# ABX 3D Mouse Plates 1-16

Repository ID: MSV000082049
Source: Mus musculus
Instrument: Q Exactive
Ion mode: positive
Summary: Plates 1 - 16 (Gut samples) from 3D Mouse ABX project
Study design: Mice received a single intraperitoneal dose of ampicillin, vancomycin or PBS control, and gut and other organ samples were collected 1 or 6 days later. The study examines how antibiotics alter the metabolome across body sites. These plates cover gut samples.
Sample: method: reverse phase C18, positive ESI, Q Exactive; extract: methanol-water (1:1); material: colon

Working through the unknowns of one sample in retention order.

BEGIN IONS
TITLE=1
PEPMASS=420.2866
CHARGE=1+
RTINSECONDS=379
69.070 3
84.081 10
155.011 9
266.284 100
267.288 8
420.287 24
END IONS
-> Best ion formula, uncertain: C21H43NO5P+. Another ion of the same compound would help confirm this.
Fragment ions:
84.081 C5H10N+
155.011 C3H8O5P+
266.284 C18H36N+
420.287 C21H43NO5P+ precursor

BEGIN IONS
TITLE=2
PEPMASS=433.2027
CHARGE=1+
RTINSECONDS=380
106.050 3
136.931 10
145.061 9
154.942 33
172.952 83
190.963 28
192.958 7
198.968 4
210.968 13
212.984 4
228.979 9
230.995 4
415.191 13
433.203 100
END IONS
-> Precursor loses H2O to 415.191. Low-mass fragments fit 145.061 C5H9N2O3+. No confident formula. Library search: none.

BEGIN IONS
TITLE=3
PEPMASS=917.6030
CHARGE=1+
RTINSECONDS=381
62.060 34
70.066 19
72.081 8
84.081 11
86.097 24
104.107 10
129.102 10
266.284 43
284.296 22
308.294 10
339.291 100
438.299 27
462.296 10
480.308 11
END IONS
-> Low-mass fragments fit 129.102 C6H13N2O+, 104.107 C5H14NO+, 86.097 C5H12N+, 84.081 C5H10N+, 72.081 C4H10N+, 70.066 C4H8N+, 62.060 C2H8NO+. Commonly read as 86.097 (leucine or isoleucine immonium), 70.066 (proline immonium), though other structures fit. No confident formula. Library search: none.

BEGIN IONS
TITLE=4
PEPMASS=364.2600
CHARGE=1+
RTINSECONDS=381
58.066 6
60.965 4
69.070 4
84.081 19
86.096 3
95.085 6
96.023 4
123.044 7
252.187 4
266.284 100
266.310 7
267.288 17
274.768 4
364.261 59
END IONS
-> Likely the lipid SPBP 18:0;O2 (C18H40NO5P, [M+H-H2O]+).
Fragment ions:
58.066 C3H8N+
84.081 C5H10N+
95.085 C7H11+
266.284 C18H36N+ loss of H3PO4
364.261 C18H39NO4P+ precursor

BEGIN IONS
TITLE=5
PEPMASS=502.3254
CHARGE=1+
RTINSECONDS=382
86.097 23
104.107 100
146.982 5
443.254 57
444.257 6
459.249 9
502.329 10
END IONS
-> Ion C24H50NNaO6P+, likely [M+Na]+ of C24H50NO6P; structure open. Class: Glycerophospholipids.
Fragment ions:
86.097 C5H12N+
104.107 C5H14NO+
146.982 C2H5NaO4P+
443.254 C21H41NaO6P+ loss of C3H9N
502.329 C24H50NNaO6P+ precursor

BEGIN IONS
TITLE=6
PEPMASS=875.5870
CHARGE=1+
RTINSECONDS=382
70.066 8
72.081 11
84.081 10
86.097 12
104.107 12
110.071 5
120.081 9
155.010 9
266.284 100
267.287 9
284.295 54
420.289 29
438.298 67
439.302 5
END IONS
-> Likely the lipid LPE O-16:1 (C21H44NO6P, [2M+H]+). Another ion of the same compound would help confirm this.
Fragment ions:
70.066 C4H8N+
72.081 C4H10N+
84.081 C5H10N+
86.097 C5H12N+
104.107 C5H14NO+
120.081 C8H10N+
155.010 C3H8O5P+
266.284 C18H36N+
284.295 C18H38NO+
438.298 C21H45NO6P+

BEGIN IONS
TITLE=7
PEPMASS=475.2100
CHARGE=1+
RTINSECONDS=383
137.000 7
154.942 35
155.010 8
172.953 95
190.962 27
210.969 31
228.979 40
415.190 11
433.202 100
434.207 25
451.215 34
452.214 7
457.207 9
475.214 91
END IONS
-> Precursor loses C2H4O2 to 415.190. No confident formula. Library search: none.

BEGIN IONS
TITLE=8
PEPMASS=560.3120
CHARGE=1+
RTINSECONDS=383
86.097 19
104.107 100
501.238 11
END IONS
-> Likely the lipid LPC 18:1 (C26H52NO7P, [M+K]+).
Fragment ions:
86.097 C5H12N+
104.107 C5H14NO+
501.238 C23H43KO7P+ loss of C3H9N

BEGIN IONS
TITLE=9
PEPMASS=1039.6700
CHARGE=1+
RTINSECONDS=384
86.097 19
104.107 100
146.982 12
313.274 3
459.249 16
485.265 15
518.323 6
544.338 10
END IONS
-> Likely the lipid LPC 18:2 (C26H50NO7P, [2M+H]+). Another ion of the same compound would help confirm this.
Fragment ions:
86.097 C5H12N+
104.107 C5H14NO+

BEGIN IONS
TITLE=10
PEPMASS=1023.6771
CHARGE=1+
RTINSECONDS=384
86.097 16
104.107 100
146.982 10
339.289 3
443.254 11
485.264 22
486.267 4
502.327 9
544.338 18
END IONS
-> Low-mass fragments fit 104.107 C5H14NO+, 86.097 C5H12N+. Commonly read as 104.107 (choline), 86.097 (leucine or isoleucine immonium), though other structures fit. No confident formula. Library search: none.

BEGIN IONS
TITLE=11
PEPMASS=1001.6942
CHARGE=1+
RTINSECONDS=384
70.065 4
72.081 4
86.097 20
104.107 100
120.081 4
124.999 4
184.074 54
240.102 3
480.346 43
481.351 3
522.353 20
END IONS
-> Low-mass fragments fit 104.107 C5H14NO+, 86.097 C5H12N+. Commonly read as 104.107 (choline), though other structures fit. No confident formula. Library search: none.

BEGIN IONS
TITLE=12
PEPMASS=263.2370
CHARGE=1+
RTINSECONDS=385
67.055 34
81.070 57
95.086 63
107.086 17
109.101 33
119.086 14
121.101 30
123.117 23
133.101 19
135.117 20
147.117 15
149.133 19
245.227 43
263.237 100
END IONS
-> Ion formula C18H31O+; adduct and structure open. Class: Fatty Acyls.
Fragment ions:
67.055 C5H7+
81.070 C6H9+
95.086 C7H11+
107.086 C8H11+
109.101 C8H13+
119.086 C9H11+
121.101 C9H13+
123.117 C9H15+
133.101 C10H13+
135.117 C10H15+
147.117 C11H15+
149.133 C11H17+
245.227 C18H29+ loss of H2O
263.237 C18H31O+ precursor

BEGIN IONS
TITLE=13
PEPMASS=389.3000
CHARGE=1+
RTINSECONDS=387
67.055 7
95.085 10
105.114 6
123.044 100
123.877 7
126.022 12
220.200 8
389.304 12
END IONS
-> Low-mass fragments fit 105.114 C3H13N4+, 95.085 C7H11+, 67.055 C5H7+. No confident formula. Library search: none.

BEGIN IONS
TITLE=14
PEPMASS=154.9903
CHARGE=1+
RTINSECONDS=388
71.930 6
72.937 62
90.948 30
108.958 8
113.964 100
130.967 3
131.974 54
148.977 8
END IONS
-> Reads as inorganic or metal-containing ion.

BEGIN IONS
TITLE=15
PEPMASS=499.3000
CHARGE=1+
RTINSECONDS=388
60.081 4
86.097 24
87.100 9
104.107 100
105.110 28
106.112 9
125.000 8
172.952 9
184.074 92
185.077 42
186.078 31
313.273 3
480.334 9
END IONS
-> Low-mass fragments fit 104.107 C5H14NO+, 86.097 C5H12N+. Commonly read as 104.107 (choline), though other structures fit. No confident formula. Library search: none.

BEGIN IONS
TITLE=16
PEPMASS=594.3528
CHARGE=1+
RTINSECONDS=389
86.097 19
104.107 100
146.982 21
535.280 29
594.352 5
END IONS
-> Tentatively the lipid LPC 22:4 (C30H54NO7P, [M+Na]+).
Fragment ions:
86.097 C5H12N+
104.107 C5H14NO+
146.982 C2H5NaO4P+
535.280 C27H45NaO7P+ loss of C3H9N
594.352 C30H54NNaO7P+ precursor

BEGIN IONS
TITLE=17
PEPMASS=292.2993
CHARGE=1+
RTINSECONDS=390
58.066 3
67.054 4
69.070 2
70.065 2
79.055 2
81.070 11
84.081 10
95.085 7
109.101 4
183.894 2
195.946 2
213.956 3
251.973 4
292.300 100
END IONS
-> Best ion formula, uncertain: C20H38N+. Possibly formed in the source.
Fragment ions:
58.066 C3H8N+
67.054 C5H7+
69.070 C5H9+
70.065 C4H8N+
79.055 C6H7+
81.070 C6H9+
84.081 C5H10N+
95.085 C7H11+
109.101 C8H13+
292.300 C20H38N+ precursor

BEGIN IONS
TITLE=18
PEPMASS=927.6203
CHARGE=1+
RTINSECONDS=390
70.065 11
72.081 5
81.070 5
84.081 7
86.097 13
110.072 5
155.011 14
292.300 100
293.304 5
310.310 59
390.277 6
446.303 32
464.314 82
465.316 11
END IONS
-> Best ion formula, uncertain: C46H93N2O12P2+.
Fragment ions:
70.065 C4H8N+
72.081 C4H10N+
81.070 C6H9+
84.081 C5H10N+
86.097 C5H12N+
155.011 C3H8O5P+
292.300 C20H38N+
310.310 C20H40NO+
390.277 C20H41NO4P+
446.303 C23H45NO5P+
464.314 C23H47NO6P+

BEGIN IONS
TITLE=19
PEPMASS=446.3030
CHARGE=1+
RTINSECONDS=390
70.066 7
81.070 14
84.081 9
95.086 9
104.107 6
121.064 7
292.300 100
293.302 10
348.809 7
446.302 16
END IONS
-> Tentatively the lipid LPE O-18:2 (C23H46NO6P, [M+H-H2O]+).
Fragment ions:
70.066 C4H8N+
81.070 C6H9+
84.081 C5H10N+
95.086 C7H11+
104.107 C5H14NO+
292.300 C20H38N+
446.302 C23H45NO5P+ precursor

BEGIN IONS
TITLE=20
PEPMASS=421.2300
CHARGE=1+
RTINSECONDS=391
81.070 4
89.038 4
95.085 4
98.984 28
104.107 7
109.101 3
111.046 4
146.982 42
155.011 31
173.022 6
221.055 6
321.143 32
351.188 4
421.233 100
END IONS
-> [M+Na]+ of C18H39O7P, probably Tri(butoxyethyl)phosphate, CCCCOCCOP(=O)(OCCOCCCC)OCCOCCCC. Class: Organic phosphoric acids and derivatives.
Candidates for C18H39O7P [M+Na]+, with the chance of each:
Tri(butoxyethyl)phosphate, CCCCOCCOP(=O)(OCCOCCCC)OCCOCCCC: 0.81
tris[2-(2-methylpropoxy)ethyl] phosphate, CC(C)COCCOP(=O)(OCCOCC(C)C)OCCOCC(C)C: 0.03
none of these: 0.16
Fragment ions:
81.070 C6H9+
89.038 C7H5+
95.085 C7H11+
109.101 C8H13+
146.982 C2H5NaO4P+
221.055 C6H15NaO5P+
321.143 C12H27NaO6P+
421.233 C18H39NaO7P+ precursor

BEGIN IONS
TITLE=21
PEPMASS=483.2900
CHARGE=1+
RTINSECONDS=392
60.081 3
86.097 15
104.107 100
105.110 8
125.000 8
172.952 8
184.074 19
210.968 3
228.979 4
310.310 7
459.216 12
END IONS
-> Low-mass fragments fit 104.107 C5H14NO+, 86.097 C5H12N+. Commonly read as 104.107 (choline), though other structures fit. No confident formula. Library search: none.

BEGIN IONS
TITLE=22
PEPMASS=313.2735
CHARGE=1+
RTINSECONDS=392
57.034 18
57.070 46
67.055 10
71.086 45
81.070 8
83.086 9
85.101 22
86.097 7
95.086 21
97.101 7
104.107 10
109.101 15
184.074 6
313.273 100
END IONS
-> Low-mass fragments fit 109.101 C8H13+, 104.107 C5H14NO+, 97.101 C7H13+, 95.086 C7H11+, 86.097 C5H12N+, 85.101 C6H13+, 83.086 C6H11+, 81.070 C6H9+, 71.086 C5H11+, 67.055 C5H7+, 57.070 C4H9+, 57.034 C3H5O+. Commonly read as 104.107 (choline), though other structures fit. No confident formula. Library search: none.

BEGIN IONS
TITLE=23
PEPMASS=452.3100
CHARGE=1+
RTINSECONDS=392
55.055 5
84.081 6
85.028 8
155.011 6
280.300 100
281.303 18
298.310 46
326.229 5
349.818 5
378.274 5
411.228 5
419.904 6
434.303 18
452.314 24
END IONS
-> Formula candidates: C24H42N3O5+ 0.68. The first would be C24H41N3O5 as [M+H]+. If C24H42N3O5+: main product ions: 434.303 C24H40N3O4+, 378.274 C21H36N3O3+, 280.300 C19H38N+, 85.028 C4H5O2+, 84.081 C5H10N+, 55.055 C4H7+. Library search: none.

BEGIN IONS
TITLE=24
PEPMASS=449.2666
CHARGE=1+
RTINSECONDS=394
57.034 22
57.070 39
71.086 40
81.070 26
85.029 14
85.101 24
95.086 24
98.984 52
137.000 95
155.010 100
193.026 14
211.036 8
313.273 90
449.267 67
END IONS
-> Ion C22H42O7P+, likely [M+H]+ of C22H41O7P; structure open. Another ion of the same compound would help confirm this.
Fragment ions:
57.034 C3H5O+
57.070 C4H9+
71.086 C5H11+
81.070 C6H9+
85.029 C4H5O2+
85.101 C6H13+
95.086 C7H11+
98.984 H4O4P+
137.000 C3H6O4P+
155.010 C3H8O5P+
193.026 C6H10O5P+
211.036 C6H12O6P+
313.273 C19H37O3+
449.267 C22H42O7P+ precursor

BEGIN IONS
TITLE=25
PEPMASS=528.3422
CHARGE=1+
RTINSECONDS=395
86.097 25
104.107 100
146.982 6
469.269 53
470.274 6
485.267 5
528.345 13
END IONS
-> Likely the lipid LPC O-18:2 (C26H52NO6P, [M+Na]+).
Fragment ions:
86.097 C5H12N+
104.107 C5H14NO+
146.982 C2H5NaO4P+
469.269 C23H43NaO6P+ loss of C3H9N
528.345 C26H52NNaO6P+ precursor

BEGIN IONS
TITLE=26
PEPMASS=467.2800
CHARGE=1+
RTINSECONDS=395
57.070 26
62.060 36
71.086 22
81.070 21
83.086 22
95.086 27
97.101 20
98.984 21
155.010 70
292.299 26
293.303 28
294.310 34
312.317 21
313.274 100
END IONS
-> Low-mass fragments fit 97.101 C7H13+, 95.086 C7H11+, 83.086 C6H11+, 81.070 C6H9+, 71.086 C5H11+, 62.060 C2H8NO+, 57.070 C4H9+. No confident formula. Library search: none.

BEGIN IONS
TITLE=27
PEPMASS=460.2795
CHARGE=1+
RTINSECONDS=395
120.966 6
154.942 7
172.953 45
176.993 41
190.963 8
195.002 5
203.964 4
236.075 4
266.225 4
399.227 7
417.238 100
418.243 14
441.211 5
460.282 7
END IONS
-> Ion C21H44NNaO6P+, likely [M+Na]+ of C21H44NO6P; structure open.
Fragment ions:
176.993 C3H7NaO5P+
195.002 C3H9NaO6P+
399.227 C19H37NaO5P+ loss of C2H7NO
417.238 C19H39NaO6P+ loss of C2H5N
460.282 C21H44NNaO6P+ precursor

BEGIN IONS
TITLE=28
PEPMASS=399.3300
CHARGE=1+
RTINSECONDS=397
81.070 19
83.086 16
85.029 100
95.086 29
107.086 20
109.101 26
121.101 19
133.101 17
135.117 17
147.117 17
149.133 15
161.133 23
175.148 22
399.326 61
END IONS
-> Low-mass fragments fit 161.133 C12H17+, 149.133 C11H17+, 147.117 C11H15+, 135.117 C10H15+, 133.101 C10H13+, 121.101 C9H13+, 109.101 C8H13+, 107.086 C8H11+, 95.086 C7H11+, 85.029 C4H5O2+, 83.086 C6H11+, 81.070 C6H9+. Formula candidates: C24H47O2S+ 0.16. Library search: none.

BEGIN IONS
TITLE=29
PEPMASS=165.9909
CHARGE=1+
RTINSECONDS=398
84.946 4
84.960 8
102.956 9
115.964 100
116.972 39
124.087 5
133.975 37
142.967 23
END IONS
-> Reads as inorganic or metal-containing ion.
